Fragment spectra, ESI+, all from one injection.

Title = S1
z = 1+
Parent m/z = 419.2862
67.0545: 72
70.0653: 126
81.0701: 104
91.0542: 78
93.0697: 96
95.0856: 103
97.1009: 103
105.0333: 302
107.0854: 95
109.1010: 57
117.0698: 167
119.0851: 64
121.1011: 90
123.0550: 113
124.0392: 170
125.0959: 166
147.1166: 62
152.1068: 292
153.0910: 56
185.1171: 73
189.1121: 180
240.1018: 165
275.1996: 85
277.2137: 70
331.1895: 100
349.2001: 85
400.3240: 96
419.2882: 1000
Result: Ion formula probably C22H40N2NaO4+. Another ion of the same compound would help confirm this. RT 218 s.
Peaks:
- 67.0545 C5H7+
- 70.0653 C4H8N+
- 81.0701 C6H9+
- 91.0542 C7H7+
- 93.0697 C7H9+
- 95.0856 C7H11+
- 97.1009 C7H13+
- 105.0333 C7H5O+
- 107.0854 C8H11+
- 109.1010 C8H13+
- 117.0698 C9H9+
- 119.0851 C9H11+
- 121.1011 C9H13+
- 123.0550 C6H7N2O+
- 124.0392 C6H6NO2+
- 125.0959 C8H13O+
- 147.1166 C11H15+
- 152.1068 C9H14NO+
- 153.0910 C9H13O2+
- 185.1171 C10H17O3+
- 189.1121 C9H17O4+
- 331.1895 C18H28NaO4+ (C4H12N2 lost)
- 419.2882 precursor

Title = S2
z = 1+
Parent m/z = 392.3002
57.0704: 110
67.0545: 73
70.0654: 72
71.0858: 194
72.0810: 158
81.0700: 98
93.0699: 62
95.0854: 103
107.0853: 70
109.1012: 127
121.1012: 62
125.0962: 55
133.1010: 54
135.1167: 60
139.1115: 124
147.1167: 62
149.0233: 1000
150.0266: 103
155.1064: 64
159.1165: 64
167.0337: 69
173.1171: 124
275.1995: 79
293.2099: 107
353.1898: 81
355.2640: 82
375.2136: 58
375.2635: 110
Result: Low-mass fragments fit 159.1165 C12H15+, 147.1167 C11H15+, 135.1167 C10H15+, 133.1010 C10H13+, 121.1012 C9H13+, 109.1012 C8H13+, 107.0853 C8H11+, 95.0854 C7H11+, 93.0699 C7H9+, 81.0700 C6H9+, 72.0810 C4H10N+, 71.0858 C5H11+, 70.0654 C4H8N+, 67.0545 C5H7+, 57.0704 C4H9+. No formula scored well. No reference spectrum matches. RT 219 s.

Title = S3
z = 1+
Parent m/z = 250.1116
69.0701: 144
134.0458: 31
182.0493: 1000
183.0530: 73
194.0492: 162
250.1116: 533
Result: Tentatively N-(3-methylbut-2-enyl)-2-methylsulfanyl-7H-purin-6-amine, CSc1nc(NCC=C(C)C)c2[nH]cnc2n1 (C11H15N5S, [M+H]+). RT 215 s.
Chance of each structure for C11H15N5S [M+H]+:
- 0.62 N-(3-methylbut-2-enyl)-2-methylsulfanyl-7H-purin-6-amine, CSc1nc(NCC=C(C)C)c2[nH]cnc2n1
- 0.38 something else
Peaks:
- 69.0701 C5H9+ (C6H7N5S lost)
- 182.0493 C6H8N5S+ (C5H8 lost)
- 194.0492 C7H8N5S+ (C4H8 lost)
- 250.1116 precursor

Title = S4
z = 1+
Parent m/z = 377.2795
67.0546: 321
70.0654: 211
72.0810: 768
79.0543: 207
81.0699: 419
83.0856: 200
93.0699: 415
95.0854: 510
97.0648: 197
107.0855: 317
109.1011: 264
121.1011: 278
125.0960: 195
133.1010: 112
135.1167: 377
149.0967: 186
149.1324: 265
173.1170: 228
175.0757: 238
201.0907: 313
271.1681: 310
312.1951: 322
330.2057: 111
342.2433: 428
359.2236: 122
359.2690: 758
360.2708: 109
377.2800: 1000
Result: Ion formula probably C22H37N2O3+. RT 215 s.
Peaks:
- 67.0546 C5H7+
- 70.0654 C4H8N+
- 72.0810 C4H10N+
- 79.0543 C6H7+
- 81.0699 C6H9+
- 83.0856 C6H11+
- 93.0699 C7H9+
- 95.0854 C7H11+
- 97.0648 C6H9O+
- 107.0855 C8H11+
- 109.1011 C8H13+
- 121.1011 C9H13+
- 125.0960 C8H13O+
- 133.1010 C10H13+
- 135.1167 C10H15+
- 149.0967 C10H13O+
- 149.1324 C11H17+
- 173.1170 C9H17O3+
- 175.0757 C11H11O2+
- 201.0907 C13H13O2+ (C9H24N2O lost)
- 342.2433 C22H32NO2+ (H2O + NH3 lost)
- 359.2690 C22H35N2O2+ (H2O lost)
- 377.2800 precursor

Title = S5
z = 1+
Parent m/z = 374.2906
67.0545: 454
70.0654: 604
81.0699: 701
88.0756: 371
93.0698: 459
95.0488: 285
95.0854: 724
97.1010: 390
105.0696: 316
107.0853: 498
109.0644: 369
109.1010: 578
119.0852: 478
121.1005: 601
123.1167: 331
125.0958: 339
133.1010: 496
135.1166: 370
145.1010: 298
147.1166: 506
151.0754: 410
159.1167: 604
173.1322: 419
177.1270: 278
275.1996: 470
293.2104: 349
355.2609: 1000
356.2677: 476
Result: Ion formula probably C20H40NO5+. RT 217 s.
Peaks:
- 67.0545 C5H7+
- 81.0699 C6H9+
- 93.0698 C7H9+
- 95.0488 C6H7O+
- 95.0854 C7H11+
- 97.1010 C7H13+
- 105.0696 C8H9+
- 107.0853 C8H11+
- 109.0644 C7H9O+
- 109.1010 C8H13+
- 119.0852 C9H11+
- 121.1005 C9H13+
- 123.1167 C9H15+
- 125.0958 C8H13O+
- 133.1010 C10H13+
- 135.1166 C10H15+
- 145.1010 C11H13+
- 147.1166 C11H15+
- 151.0754 C9H11O2+
- 159.1167 C12H15+
- 173.1322 C13H17+
- 177.1270 C12H17O+ (C8H23NO4 lost)
- 275.1996 C18H27O2+ (C2H13NO3 lost)
- 293.2104 C18H29O3+ (C2H11NO2 lost)

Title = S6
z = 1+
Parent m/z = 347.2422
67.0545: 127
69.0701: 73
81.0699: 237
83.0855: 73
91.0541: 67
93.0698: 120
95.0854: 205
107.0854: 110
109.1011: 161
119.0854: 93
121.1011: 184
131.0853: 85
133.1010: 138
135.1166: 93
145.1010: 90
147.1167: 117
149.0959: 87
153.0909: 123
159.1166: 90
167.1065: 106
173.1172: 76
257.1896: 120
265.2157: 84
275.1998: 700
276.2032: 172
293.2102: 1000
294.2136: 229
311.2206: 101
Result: Likely formula C18H34O6 ([M+H]+, ion C18H35O6+). RT 219 s.
Chance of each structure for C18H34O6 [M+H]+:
- 0.30 Phloionic acid, O=C(O)CCCCCCCC(O)C(O)CCCCCCCC(=O)O
- 0.70 something else
Peaks:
- 67.0545 C5H7+
- 69.0701 C5H9+
- 81.0699 C6H9+
- 83.0855 C6H11+
- 91.0541 C7H7+
- 93.0698 C7H9+
- 95.0854 C7H11+
- 107.0854 C8H11+
- 109.1011 C8H13+
- 119.0854 C9H11+
- 121.1011 C9H13+
- 131.0853 C10H11+
- 133.1010 C10H13+
- 135.1166 C10H15+
- 145.1010 C11H13+
- 147.1167 C11H15+
- 149.0959 C10H13O+ (C8H22O5 lost)
- 153.0909 C9H13O2+ (C9H22O4 lost)
- 159.1166 C12H15+ (C6H20O6 lost)
- 167.1065 C10H15O2+ (C8H20O4 lost)
- 173.1172 C9H17O3+ (C9H18O3 lost)
- 257.1896 C18H25O+ (H10O5 lost)
- 265.2157 C17H29O2+ (CH6O4 lost)
- 275.1998 C18H27O2+ (H8O4 lost)
- 293.2102 C18H29O3+ (3 H2O lost)
- 311.2206 C18H31O4+ (2 H2O lost)

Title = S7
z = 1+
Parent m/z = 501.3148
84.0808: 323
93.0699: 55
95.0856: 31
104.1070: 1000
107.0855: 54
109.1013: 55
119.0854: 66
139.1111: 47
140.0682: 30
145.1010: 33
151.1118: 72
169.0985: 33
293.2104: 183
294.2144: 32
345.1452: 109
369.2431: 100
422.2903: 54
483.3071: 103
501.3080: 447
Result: Low-mass fragments fit 119.0854 C9H11+, 109.1013 C8H13+, 107.0855 C8H11+, 104.1070 C5H14NO+, 93.0699 C7H9+, 84.0808 C5H10N+. Often a marker: 104.1070 (choline), 84.0808 (lysine or pipecolate immonium); isomers are possible. Tentative formulas, best first: C25H45N2O8+ (score 0.44, explains 85%). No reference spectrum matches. RT 216 s.

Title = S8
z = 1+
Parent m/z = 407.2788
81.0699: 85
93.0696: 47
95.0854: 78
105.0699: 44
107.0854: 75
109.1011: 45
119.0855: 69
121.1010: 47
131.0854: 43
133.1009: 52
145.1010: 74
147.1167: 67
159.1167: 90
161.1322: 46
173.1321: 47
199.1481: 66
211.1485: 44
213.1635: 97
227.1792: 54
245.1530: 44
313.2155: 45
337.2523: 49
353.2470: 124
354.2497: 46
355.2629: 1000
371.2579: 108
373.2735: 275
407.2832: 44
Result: Ion formula C24H39O5+; adduct and structure open. RT 220 s.

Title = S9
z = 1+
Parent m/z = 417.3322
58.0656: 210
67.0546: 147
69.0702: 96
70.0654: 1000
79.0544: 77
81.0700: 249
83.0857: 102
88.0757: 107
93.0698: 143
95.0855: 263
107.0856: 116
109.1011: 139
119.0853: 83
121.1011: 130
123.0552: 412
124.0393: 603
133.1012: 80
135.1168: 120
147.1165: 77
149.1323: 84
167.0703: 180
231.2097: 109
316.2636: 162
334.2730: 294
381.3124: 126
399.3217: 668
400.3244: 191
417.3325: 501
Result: Precursor loses H2O to 399.3217, 2 H2O to 381.3124. Low-mass fragments fit 149.1323 C11H17+, 147.1165 C11H15+, 135.1168 C10H15+, 133.1012 C10H13+, 121.1011 C9H13+, 119.0853 C9H11+, 109.1011 C8H13+, 107.0856 C8H11+, 95.0855 C7H11+, 93.0698 C7H9+, 88.0757 C4H10NO+, 83.0857 C6H11+, 81.0700 C6H9+, 79.0544 C6H7+, 70.0654 C4H8N+, 69.0702 C5H9+, 67.0546 C5H7+, 58.0656 C3H8N+. Often a marker: 70.0654 (proline immonium); isomers are possible. No formula scored well. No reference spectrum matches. RT 219 s.

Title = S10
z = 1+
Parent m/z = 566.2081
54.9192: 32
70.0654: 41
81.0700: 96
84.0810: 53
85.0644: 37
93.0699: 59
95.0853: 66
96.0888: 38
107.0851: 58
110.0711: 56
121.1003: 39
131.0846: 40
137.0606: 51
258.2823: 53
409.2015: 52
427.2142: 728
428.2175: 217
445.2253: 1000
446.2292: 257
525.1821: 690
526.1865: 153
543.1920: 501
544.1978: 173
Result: Low-mass fragments fit 137.0606 C8H9O2+, 107.0851 C8H11+, 95.0853 C7H11+, 93.0699 C7H9+, 84.0810 C5H10N+, 81.0700 C6H9+. No formula scored well. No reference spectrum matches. RT 217 s.

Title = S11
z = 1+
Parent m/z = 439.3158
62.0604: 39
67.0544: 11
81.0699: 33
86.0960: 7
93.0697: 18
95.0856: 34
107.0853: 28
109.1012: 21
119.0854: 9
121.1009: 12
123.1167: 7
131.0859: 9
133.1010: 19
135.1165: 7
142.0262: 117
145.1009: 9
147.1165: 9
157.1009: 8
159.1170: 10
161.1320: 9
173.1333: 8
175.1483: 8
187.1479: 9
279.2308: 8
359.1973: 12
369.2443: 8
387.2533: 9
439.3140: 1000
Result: Ion formula probably C24H43N2O5+. Another ion of the same compound would help confirm this. RT 218 s.
Peaks:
- 62.0604 C2H8NO+
- 67.0544 C5H7+
- 81.0699 C6H9+
- 86.0960 C5H12N+
- 93.0697 C7H9+
- 95.0856 C7H11+
- 107.0853 C8H11+
- 109.1012 C8H13+
- 119.0854 C9H11+
- 121.1009 C9H13+
- 123.1167 C9H15+
- 131.0859 C10H11+
- 133.1010 C10H13+
- 135.1165 C10H15+
- 142.0262 C6H6O4+•
- 145.1009 C11H13+
- 147.1165 C11H15+
- 157.1009 C12H13+
- 159.1170 C12H15+
- 161.1320 C12H17+
- 173.1333 C13H17+
- 175.1483 C13H19+
- 187.1479 C14H19+
- 279.2308 C18H31O2+ (C6H12N2O3 lost)
- 439.3140 precursor

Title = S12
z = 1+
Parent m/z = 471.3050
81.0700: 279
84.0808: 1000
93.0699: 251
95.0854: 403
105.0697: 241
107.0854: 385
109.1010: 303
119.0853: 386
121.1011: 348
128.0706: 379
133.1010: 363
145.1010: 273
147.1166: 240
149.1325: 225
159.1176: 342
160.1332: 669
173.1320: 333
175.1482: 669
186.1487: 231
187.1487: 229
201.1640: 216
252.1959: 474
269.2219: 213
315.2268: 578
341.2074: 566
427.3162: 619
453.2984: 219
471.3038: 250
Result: Precursor loses CO2 to 427.3162. Low-mass fragments fit 173.1320 C13H17+, 159.1176 C12H15+, 149.1325 C11H17+, 147.1166 C11H15+, 145.1010 C11H13+, 133.1010 C10H13+, 121.1011 C9H13+, 119.0853 C9H11+, 109.1010 C8H13+, 107.0854 C8H11+, 105.0697 C8H9+, 95.0854 C7H11+, 93.0699 C7H9+, 84.0808 C5H10N+, 81.0700 C6H9+. Often a marker: 84.0808 (lysine or pipecolate immonium); isomers are possible. Tentative formulas, best first: C24H43N2O7+ (score 0.17, explains 100%). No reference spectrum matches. RT 220 s.

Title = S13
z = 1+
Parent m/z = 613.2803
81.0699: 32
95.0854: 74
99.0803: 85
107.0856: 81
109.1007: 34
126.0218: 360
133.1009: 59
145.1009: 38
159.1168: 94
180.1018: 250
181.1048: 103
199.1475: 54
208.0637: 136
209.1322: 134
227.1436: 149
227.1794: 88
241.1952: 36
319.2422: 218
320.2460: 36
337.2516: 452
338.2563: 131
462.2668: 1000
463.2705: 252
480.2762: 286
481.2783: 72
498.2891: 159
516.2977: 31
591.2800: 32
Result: [M+NH4]+ of C26H45NO10S2; a weak lead is 3-Sulfocholyltaurine, CC(CCC(=O)NCCS(=O)(=O)O)C1CCC2C3C(O)CC4CC(OS(=O)(=O)O)CCC4(C)C3CC(O)C12C or something close to it. Class: Steroids and steroid derivatives. RT 216 s.
Chance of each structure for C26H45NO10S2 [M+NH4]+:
- 0.23 3-Sulfocholyltaurine, CC(CCC(=O)NCCS(=O)(=O)O)C1CCC2C3C(O)CC4CC(OS(=O)(=O)O)CCC4(C)C3CC(O)C12C
- 0.14 CC(CCC(=O)NCCS(=O)(=O)O)C1CCC2C3C(OS(=O)(=O)O)CC4CC(O)CCC4(C)C3CC(O)C12C
- 0.03 CC(CCC(=O)NCCS(=O)(=O)O)C1CCC2C3C(O)CC4CC(O)CCC4(C)C3CC(OS(=O)(=O)O)C12C (in silico)
- 0.60 something else
Peaks:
- 95.0854 C7H11+
- 99.0803 C6H11O+
- 107.0856 C8H11+
- 126.0218 C2H8NO3S+
- 133.1009 C10H13+
- 159.1168 C12H15+
- 180.1018 C10H14NO2+
- 199.1475 C15H19+
- 208.0637 C7H14NO4S+
- 227.1436 C16H19O+
- 227.1794 C17H23+
- 462.2668 C22H40NO9+ (C4H9NOS2 lost)
- 498.2891 C23H48NO6S2+ (C3HNO4 lost)

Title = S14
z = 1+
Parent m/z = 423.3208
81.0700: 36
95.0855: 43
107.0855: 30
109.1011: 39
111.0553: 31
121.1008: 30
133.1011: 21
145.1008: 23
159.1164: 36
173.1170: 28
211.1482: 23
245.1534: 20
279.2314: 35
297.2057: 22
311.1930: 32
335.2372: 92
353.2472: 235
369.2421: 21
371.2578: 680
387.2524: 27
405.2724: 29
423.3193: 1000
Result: Ion formula probably C24H43N2O4+. Another ion of the same compound would help confirm this. RT 216 s.

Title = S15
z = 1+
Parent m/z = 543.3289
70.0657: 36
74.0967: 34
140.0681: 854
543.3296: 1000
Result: Ion formula C30H48NaO7+; adduct and structure open. Another ion of the same compound would help confirm this. RT 219 s.

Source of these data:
Source: Mus musculus
Acquired on: Q Exactive
Preparation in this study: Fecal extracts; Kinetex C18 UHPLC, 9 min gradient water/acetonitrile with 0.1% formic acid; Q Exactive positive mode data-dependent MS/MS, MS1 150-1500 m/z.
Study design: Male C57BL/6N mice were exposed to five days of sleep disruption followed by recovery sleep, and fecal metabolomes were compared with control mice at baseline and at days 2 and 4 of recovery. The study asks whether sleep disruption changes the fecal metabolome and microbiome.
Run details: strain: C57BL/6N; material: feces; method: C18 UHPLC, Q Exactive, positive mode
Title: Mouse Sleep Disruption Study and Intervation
